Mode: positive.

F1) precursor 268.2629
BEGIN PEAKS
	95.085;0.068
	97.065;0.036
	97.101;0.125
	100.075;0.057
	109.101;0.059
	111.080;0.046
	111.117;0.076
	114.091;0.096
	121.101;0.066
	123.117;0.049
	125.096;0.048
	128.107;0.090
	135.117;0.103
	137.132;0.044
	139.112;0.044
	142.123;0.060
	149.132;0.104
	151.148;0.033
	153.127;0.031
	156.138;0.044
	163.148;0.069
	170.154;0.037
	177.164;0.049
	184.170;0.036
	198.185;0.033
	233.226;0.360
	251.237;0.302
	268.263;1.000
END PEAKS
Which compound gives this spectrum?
A weak lead: FA 17:1 amide, C17H33NO, [M+H]+. Observed at 23.0 min.
Assigned peaks: 268.263 precursor; 251.237 C17H31O+; 233.226 C17H29+; 198.185 C12H24NO+; 184.170 C11H22NO+; 170.154 C10H20NO+; 156.138 C9H18NO+; 153.127 C10H17O+; 151.148 C11H19+; 142.123 C8H16NO+; 139.112 C9H15O+; 137.132 C10H17+; 135.117 C10H15+; 128.107 C7H14NO+; 125.096 C8H13O+; 123.117 C9H15+; 121.101 C9H13+; 114.091 C6H12NO+; 111.117 C8H15+; 111.080 C7H11O+; 109.101 C8H13+; 100.075 C5H10NO+; 97.101 C7H13+; 97.065 C6H9O+; 95.085 C7H11+

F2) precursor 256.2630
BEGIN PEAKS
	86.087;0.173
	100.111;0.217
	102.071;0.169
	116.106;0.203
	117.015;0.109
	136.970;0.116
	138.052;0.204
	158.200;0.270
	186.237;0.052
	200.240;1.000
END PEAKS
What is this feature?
Tentative composition C16H34NO+. This scan alone may not settle the call. Some main peaks are unassigned, so the spectrum may be mixed. Observed at 23.1 min.

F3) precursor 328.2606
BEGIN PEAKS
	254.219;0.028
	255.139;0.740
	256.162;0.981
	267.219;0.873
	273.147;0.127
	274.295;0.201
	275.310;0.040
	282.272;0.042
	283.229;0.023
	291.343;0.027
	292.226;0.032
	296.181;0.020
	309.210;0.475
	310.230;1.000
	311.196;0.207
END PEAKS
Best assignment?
Ion formula C20H35NNaO+; adduct and structure open. Another ion of the same compound would help confirm this. Some main peaks are unassigned, so the spectrum may be mixed. Observed at 23.1 min.

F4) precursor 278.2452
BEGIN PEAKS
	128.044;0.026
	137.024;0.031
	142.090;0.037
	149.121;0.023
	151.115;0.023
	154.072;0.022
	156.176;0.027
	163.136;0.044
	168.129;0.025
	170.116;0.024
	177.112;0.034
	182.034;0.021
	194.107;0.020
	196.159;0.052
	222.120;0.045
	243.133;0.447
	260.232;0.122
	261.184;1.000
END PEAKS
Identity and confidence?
Tentative composition C16H33NNaO+. Another ion of the same compound would help confirm this. Some main peaks are unassigned, so the spectrum may be mixed. Observed at 23.2 min.

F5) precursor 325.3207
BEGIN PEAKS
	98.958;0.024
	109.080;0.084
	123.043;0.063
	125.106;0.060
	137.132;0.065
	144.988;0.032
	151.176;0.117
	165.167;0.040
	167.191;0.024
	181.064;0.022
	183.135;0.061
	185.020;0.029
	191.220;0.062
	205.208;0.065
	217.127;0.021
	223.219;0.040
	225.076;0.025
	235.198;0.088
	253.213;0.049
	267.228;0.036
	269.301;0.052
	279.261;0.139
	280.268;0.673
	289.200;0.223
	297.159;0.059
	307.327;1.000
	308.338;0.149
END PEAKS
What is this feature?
Tentative composition C20H41N2O+. This scan alone may not settle the call. Some main peaks are unassigned, so the spectrum may be mixed. Observed at 23.2 min.

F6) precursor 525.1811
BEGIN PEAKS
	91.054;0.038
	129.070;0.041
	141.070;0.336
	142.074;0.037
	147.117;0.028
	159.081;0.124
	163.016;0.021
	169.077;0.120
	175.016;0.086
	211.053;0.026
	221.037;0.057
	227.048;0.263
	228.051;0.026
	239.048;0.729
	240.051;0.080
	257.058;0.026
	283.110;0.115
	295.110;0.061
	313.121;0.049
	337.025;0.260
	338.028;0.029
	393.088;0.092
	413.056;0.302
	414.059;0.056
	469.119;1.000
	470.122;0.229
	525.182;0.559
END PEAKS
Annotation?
Likely formula C25H34O8P2 ([M+H]+, ion C25H35O8P2+). Observed at 23.3 min.
Candidates for C25H34O8P2 [M+H]+, with the chance of each: CC(C)(C)c1ccc(OP2(=O)OCC3(CO2)COP(=O)(Oc2ccc(C(C)(C)C)cc2)OC3)cc1 (in silico), p=0.12; CC(C)(C)c1ccccc1OP1(=O)OCC2(CO1)COP(=O)(Oc1ccccc1C(C)(C)C)OC2 (in silico), p=0.05; none of these, p=0.83
Assigned peaks: 525.182 precursor; 469.119 C21H27O8P2+; 413.056 C17H19O8P2+; 393.088 C22H18O5P+; 337.025 C11H15O8P2+; 283.110 C14H20O4P+; 239.048 C11H12O4P+; 175.016 C6H8O4P+; 159.081 C11H11O+; 141.070 C11H9+; 129.070 C10H9+

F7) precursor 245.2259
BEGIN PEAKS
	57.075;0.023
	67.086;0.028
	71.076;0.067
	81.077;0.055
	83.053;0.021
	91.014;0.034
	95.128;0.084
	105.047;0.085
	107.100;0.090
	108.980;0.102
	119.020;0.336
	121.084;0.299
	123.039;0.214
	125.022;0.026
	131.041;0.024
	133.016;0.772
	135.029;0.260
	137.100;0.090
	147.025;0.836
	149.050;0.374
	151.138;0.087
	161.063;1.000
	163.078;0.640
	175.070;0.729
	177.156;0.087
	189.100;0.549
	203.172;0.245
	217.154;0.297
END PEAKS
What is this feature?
Ion formula C18H29+; adduct and structure open. This scan alone may not settle the call. Some main peaks are unassigned, so the spectrum may be mixed. Observed at 23.3 min.

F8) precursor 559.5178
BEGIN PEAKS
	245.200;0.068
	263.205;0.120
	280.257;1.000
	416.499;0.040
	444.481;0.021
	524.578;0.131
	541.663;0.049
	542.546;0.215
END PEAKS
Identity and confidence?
Tentative composition C36H67N2O2+. This scan alone may not settle the call. Some main peaks are unassigned, so the spectrum may be mixed. Observed at 23.4 min.

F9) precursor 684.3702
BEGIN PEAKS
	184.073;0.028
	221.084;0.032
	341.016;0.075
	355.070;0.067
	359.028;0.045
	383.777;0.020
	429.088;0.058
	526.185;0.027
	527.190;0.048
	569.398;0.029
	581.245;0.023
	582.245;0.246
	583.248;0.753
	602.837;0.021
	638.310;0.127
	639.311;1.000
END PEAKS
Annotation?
Likely siloxane background ion. This scan alone may not settle the call. Observed at 23.4 min.

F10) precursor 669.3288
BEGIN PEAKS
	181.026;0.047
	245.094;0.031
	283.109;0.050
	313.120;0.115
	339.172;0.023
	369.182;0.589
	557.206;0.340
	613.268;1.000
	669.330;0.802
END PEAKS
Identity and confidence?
Formula candidates: C41H46N2NaO5+, score 0.53. If right, neutral C41H46N2O5, [M+Na]+. Assuming C41H46N2NaO5+: fragment formulas: 613.268 C37H38N2NaO5+, 557.206 C33H30N2NaO5+, 369.182 C24H26NaO2+, 313.120 C20H18NaO2+, 283.109 C19H16NaO+, 181.026 C10H6NaO2+. Losses from the precursor: C4H8 to 613.268. Observed at 23.6 min.

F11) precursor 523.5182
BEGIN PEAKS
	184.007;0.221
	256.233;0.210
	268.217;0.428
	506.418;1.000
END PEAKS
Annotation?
Ion formula C33H67N2O2+; adduct and structure open. This scan alone may not settle the call. Some main peaks are unassigned, so the spectrum may be mixed. Observed at 23.6 min.

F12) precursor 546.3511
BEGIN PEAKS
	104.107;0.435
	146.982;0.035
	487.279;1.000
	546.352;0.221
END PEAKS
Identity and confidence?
Likely the lipid LPC 18:0 (C26H54NO7P, [M+Na]+). Observed at 23.7 min.
Assigned peaks: 546.352 precursor; 487.279 C23H45NaO7P+; 104.107 C5H14NO+

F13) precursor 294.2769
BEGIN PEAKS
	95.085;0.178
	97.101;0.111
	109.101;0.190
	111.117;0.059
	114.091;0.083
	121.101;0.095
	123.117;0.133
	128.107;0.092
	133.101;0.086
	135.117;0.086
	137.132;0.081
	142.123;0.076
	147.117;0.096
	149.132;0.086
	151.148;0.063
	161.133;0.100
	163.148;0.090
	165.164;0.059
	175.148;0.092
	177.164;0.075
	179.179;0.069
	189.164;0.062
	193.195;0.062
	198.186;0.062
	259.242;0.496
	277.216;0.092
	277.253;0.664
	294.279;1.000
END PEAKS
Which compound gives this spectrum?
Likely the lipid FA 19:2 amide (C19H35NO, [M+H]+). Observed at 23.7 min.
Assigned peaks: 294.279 precursor; 277.253 C19H33O+; 259.242 C19H31+; 198.186 C12H24NO+; 193.195 C14H25+; 179.179 C13H23+; 177.164 C13H21+; 165.164 C12H21+; 163.148 C12H19+; 161.133 C12H17+; 151.148 C11H19+; 149.132 C11H17+; 147.117 C11H15+; 142.123 C8H16NO+; 137.132 C10H17+; 135.117 C10H15+; 133.101 C10H13+; 128.107 C7H14NO+; 123.117 C9H15+; 121.101 C9H13+; 114.091 C6H12NO+; 111.117 C8H15+; 109.101 C8H13+; 97.101 C7H13+; 95.085 C7H11+

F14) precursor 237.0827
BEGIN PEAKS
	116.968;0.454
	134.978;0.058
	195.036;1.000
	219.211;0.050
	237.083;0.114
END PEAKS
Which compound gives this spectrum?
Reads as calcium adduct ion (CaC8H21O3S+). Observed at 23.8 min.

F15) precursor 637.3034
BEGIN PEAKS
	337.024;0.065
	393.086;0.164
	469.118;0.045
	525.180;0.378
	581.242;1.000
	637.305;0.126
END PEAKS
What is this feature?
Formula candidates: C27H50NaO15+, score 0.70. If right, neutral C27H50O15, [M+Na]+. Assuming C27H50NaO15+: fragments: 581.242 C23H42NaO15+, 525.180 C19H34NaO15+, 469.118 C15H26NaO15+, 393.086 C11H21O15+, 337.024 C7H13O15+. Losses from the precursor: C4H8 to 581.242. Observed at 23.8 min.

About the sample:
Sample origin: Homo sapiens
Mass spectrometer: LTQ Orbitrap Velos
Preparation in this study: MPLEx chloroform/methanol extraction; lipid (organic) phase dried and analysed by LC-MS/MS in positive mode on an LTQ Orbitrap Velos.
Sample: treatment: MERS-CoV delta35 mutant infection; method: lipidomics, positive mode; material: Calu-3 2B4 cells; time: 7 hours
Study: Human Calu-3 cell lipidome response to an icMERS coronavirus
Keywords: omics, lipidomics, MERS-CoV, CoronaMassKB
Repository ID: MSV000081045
